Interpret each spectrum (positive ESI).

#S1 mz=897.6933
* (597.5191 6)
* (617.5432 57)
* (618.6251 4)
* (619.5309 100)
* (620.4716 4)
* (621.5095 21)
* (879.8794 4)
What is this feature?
Likely formula C57H94O6 ([M+Na]+, ion C57H94NaO6+). Likely class: Glycerolipids. This scan alone may not settle the call. Confidence 0.89. tR 1566 s.

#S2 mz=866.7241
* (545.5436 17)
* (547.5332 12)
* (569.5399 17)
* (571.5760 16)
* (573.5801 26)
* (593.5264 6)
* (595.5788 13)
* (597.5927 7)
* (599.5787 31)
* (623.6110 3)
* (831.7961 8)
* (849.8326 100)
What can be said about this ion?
Tentative composition C55H96NO6+. Some main peaks are unassigned, so the spectrum may be mixed. tR 1568 s.

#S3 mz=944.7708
* (311.3158 3)
* (337.3275 4)
* (597.6150 8)
* (599.5994 100) = C38H79O4+
* (601.5937 4) = C41H77O2+
* (623.5999 8) = C40H79O4+
* (647.5775 26) = C45H75O2+
* (909.8798 3)
* (927.8752 43)
Annotation?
Tentative composition C61H102NO6+. tR 1591 s.

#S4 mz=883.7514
* (91.0537 10) = C7H7+
* (93.0693 17) = C7H9+
* (95.0854 61) = C7H11+
* (97.1005 12) = C7H13+
* (107.0855 19) = C8H11+
* (109.1013 39) = C8H13+
* (111.1164 11) = C8H15+
* (121.1015 25) = C9H13+
* (123.1170 27) = C9H15+
* (133.1016 19) = C10H13+
* (135.1163 19) = C10H15+
* (149.1333 16) = C11H17+
* (151.1483 10) = C11H19+
* (152.9331 9)
* (161.1327 13) = C12H17+
* (263.2378 29) = C18H31O+
* (264.2408 10)
* (289.2185 13)
* (585.4870 41)
* (586.4919 100)
* (587.5015 10) = C33H67N2O6+
* (599.5090 30)
* (600.5074 66)
* (603.4916 11)
* (652.3275 10)
* (697.3360 9)
* (845.3979 9)
* (858.8917 10)
Identity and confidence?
Tentative composition C55H99N2O6+. This ion alone may not settle the call. Confidence 0.82. tR 1585 s.

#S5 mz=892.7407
* (91.0542 26) = C7H7+
* (93.0699 25) = C7H9+
* (95.0855 42) = C7H11+
* (105.0700 18) = C8H9+
* (107.0856 21) = C8H11+
* (109.1013 26) = C8H13+
* (117.0701 16) = C9H9+
* (119.0857 24) = C9H11+
* (121.1014 34) = C9H13+
* (123.1171 19) = C9H15+
* (131.0858 23) = C10H11+
* (133.1015 21) = C10H13+
* (135.1172 27) = C10H15+
* (145.1016 17) = C11H13+
* (147.1173 15) = C11H15+
* (159.1171 15) = C12H15+
* (161.1330 14) = C12H17+
* (201.1642 16) = C15H21+
* (311.2594 15) = C19H35O3+
* (317.2096 100)
* (318.2129 45)
* (547.4739 63) = C35H63O4+
* (548.4763 26)
* (571.4736 14) = C37H63O4+
* (573.4889 33) = C37H65O4+
* (595.4741 16) = C39H63O4+
* (597.4887 14) = C39H65O4+
* (636.4702 16)
Identity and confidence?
The ion is C57H98NO6+. Confidence 1.00. tR 1582 s.

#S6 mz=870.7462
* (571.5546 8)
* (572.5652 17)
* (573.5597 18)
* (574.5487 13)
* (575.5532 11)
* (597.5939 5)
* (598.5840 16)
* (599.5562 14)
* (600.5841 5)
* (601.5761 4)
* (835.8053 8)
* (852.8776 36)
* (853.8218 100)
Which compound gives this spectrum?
The ion is C55H98NO6+. What was isolated is the M+2 isotope of that ion. tR 1582 s.

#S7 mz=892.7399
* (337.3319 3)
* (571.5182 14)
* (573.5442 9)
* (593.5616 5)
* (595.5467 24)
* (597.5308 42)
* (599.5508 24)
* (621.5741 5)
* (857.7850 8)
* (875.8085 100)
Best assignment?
Tentative composition C57H98NO6+. tR 1571 s.

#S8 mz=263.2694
* (104.9923 4)
* (132.1386 100) = C7H18NO+
Which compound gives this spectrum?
Tentative composition C14H35N2O2+. Confidence 0.74. tR 1549 s.

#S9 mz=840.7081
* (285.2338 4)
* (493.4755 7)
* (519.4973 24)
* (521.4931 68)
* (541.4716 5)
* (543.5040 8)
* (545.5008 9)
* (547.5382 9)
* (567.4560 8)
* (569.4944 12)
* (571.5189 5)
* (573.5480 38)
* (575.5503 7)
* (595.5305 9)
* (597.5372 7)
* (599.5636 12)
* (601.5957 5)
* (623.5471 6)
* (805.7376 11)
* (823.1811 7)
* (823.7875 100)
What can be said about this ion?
Tentative composition C53H94NO6+. tR 1568 s.

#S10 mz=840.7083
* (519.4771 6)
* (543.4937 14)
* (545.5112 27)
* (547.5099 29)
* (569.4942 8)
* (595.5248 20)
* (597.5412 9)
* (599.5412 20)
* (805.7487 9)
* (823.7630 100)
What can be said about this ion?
The ion is C53H94NO6+. This scan alone may not settle the call. tR 1557 s.

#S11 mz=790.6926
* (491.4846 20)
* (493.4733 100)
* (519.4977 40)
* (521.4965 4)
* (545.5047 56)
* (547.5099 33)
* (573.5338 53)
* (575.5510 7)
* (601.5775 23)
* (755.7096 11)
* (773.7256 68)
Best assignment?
Tentative composition C49H92NO6+. tR 1567 s.

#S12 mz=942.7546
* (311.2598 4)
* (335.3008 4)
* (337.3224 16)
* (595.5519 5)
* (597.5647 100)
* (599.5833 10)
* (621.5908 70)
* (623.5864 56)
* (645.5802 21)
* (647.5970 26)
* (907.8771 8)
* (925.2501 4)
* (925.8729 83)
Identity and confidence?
Tentative composition C61H100NO6+. tR 1569 s.

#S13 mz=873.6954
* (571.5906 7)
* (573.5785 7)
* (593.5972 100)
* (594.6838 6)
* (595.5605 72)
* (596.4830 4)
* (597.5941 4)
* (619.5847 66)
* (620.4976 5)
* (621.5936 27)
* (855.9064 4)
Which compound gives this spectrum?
The ion is C55H94NaO6+. This scan alone may not settle the call. tR 1584 s.

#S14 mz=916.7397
* (311.2254 7)
* (337.2886 7) = C25H37+
* (571.4752 96)
* (573.4976 7)
* (595.4718 30) = C39H63O4+
* (597.4777 32) = C38H63NO4+•
* (599.5004 3)
* (601.5059 5)
* (603.5161 10) = C42H67O2+
* (615.5078 8)
* (617.5425 20)
* (619.5158 23) = C38H69NO5+•
* (621.5054 24)
* (623.5336 13)
* (645.5009 11)
* (647.5013 10)
* (881.7542 8)
* (899.1312 9)
* (899.7668 100)
What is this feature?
The ion is C59H98NO6+. Likely class: Glycerolipids. Confidence 0.91. tR 1561 s.

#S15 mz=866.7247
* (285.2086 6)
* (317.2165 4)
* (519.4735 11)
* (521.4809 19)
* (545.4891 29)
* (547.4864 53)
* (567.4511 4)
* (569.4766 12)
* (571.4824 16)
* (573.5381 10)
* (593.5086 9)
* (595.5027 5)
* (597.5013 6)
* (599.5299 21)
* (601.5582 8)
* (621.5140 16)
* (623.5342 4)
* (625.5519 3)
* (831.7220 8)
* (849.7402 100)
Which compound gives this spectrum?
Tentative composition C55H96NO6+. tR 1576 s.

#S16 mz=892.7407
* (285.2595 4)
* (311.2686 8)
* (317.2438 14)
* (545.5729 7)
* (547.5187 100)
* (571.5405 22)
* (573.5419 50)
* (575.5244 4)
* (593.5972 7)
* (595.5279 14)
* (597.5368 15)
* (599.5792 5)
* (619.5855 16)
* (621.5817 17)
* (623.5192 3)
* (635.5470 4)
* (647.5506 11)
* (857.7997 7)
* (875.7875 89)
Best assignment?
Tentative composition C57H98NO6+. tR 1582 s.

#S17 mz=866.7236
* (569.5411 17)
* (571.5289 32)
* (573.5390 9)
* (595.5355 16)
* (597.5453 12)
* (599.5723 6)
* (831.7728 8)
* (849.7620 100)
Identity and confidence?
Tentative composition C55H96NO6+. Some main peaks are unassigned, so the spectrum may be mixed. tR 1557 s.

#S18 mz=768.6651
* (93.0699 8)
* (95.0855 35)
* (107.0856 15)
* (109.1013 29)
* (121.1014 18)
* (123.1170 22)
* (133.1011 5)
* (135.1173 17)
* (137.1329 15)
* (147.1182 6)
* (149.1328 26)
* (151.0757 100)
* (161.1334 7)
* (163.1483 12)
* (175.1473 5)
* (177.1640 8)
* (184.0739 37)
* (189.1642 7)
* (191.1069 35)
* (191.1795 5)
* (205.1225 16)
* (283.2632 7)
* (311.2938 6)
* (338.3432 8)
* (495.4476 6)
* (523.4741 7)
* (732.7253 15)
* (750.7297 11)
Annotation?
By mass alone: 163.1483 C12H19+, 161.1334 C12H17+, 149.1328 C11H17+, 137.1329 C10H17+, 135.1173 C10H15+, 133.1011 C10H13+, 123.1170 C9H15+, 121.1014 C9H13+, 109.1013 C8H13+, 107.0856 C8H11+, 95.0855 C7H11+, 93.0699 C7H9+. tR 1561 s.

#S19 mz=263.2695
* (132.1386 100) = C7H18NO+
Best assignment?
Tentative composition C14H35N2O2+. Confidence 0.74. tR 1577 s.

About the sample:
Source: Homo sapiens
Mass spectrometer: LTQ Velos ETD
Run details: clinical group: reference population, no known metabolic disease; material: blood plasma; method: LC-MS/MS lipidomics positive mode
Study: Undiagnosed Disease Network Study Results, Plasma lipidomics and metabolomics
